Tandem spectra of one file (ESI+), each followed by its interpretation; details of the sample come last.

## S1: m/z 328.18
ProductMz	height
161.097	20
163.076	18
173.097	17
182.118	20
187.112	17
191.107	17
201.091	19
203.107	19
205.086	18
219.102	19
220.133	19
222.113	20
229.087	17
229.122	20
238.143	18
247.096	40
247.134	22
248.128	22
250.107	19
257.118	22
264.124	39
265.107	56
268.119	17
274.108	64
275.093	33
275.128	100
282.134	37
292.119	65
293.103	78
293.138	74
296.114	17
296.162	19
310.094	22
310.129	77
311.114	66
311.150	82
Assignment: No confident formula. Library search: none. Eluted at 205 s.

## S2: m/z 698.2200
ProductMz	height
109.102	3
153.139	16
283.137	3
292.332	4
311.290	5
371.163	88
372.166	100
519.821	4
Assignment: Fragments with one fitting formula: 153.139 C9H17N2+. No confident formula. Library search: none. Eluted at 700 s.

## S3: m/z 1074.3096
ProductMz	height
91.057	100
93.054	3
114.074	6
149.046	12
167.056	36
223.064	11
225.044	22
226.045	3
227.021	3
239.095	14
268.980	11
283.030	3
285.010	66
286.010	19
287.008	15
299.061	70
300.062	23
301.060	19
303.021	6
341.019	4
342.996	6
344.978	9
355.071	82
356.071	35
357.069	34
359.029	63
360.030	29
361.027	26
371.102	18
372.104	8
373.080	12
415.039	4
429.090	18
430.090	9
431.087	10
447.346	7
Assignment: Likely siloxane background ion. Eluted at 722 s.

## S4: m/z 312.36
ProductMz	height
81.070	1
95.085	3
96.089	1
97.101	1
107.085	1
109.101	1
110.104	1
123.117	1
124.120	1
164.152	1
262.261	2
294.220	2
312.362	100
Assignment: Fragments with one fitting formula: 109.101 C8H13+, 107.085 C8H11+, 95.085 C7H11+. No confident formula. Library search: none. Eluted at 667 s.

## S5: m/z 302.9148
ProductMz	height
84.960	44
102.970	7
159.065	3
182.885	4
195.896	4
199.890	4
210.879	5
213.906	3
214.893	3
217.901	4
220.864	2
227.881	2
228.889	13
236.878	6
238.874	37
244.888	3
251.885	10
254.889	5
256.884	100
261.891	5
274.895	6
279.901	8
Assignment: Likely inorganic or metal-containing ion. Eluted at 792 s.

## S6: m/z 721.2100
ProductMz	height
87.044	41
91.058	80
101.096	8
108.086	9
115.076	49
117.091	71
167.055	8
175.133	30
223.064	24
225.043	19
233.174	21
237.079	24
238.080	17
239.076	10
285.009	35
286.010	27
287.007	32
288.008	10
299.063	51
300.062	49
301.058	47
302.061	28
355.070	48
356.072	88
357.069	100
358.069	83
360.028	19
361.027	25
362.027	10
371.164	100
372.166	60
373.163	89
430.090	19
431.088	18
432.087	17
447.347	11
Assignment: Fragments with one fitting formula: 117.091 C6H13O2+, 115.076 C6H11O2+, 87.044 C4H7O2+. No confident formula. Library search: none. Eluted at 701 s.

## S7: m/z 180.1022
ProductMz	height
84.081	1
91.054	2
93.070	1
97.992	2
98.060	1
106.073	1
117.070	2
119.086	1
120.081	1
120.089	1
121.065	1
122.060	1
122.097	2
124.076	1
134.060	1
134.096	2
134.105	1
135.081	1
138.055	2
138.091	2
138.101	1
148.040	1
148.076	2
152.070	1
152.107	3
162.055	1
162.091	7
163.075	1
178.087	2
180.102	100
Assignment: Fragments with one fitting formula: 162.091 C10H12NO+, 152.107 C9H14NO+, 117.070 C9H9+. No confident formula. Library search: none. Eluted at 241 s.

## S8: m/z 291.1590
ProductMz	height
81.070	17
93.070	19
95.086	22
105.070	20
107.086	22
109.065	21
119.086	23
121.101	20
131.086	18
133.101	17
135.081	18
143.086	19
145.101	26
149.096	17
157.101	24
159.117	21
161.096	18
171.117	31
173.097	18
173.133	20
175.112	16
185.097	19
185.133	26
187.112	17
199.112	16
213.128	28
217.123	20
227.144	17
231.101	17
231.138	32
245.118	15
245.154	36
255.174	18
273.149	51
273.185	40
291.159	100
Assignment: Fragments with one fitting formula: 171.117 C13H15+, 157.101 C12H13+, 145.101 C11H13+. No confident formula. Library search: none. Eluted at 462 s.

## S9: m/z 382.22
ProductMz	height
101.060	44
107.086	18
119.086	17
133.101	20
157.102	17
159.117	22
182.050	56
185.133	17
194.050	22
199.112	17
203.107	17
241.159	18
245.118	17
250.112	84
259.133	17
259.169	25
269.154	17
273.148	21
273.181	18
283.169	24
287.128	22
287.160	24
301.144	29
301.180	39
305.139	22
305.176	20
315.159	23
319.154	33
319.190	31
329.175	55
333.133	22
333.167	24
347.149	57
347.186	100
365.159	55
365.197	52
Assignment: Fragments with one fitting formula: 159.117 C12H15+, 107.086 C8H11+, 101.060 C5H9O2+. No confident formula. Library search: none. Eluted at 435 s.

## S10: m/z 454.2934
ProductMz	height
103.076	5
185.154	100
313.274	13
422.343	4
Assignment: Fragments with one fitting formula: 103.076 C5H11O2+. No confident formula. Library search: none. Eluted at 612 s.

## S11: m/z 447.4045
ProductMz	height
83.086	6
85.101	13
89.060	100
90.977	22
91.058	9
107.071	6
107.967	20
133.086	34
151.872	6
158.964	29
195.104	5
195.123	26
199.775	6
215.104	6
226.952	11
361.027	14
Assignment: Fragments with one fitting formula: 133.086 C6H13O3+, 89.060 C4H9O2+, 85.101 C6H13+. Often a marker: 133.086 (polyethylene glycol unit), 89.060 (polyethylene glycol unit); isomers are possible. No confident formula. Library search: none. Eluted at 758 s.

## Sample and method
Source given for the study: environmental samples
Mass spectrometer: Q Exactive
Study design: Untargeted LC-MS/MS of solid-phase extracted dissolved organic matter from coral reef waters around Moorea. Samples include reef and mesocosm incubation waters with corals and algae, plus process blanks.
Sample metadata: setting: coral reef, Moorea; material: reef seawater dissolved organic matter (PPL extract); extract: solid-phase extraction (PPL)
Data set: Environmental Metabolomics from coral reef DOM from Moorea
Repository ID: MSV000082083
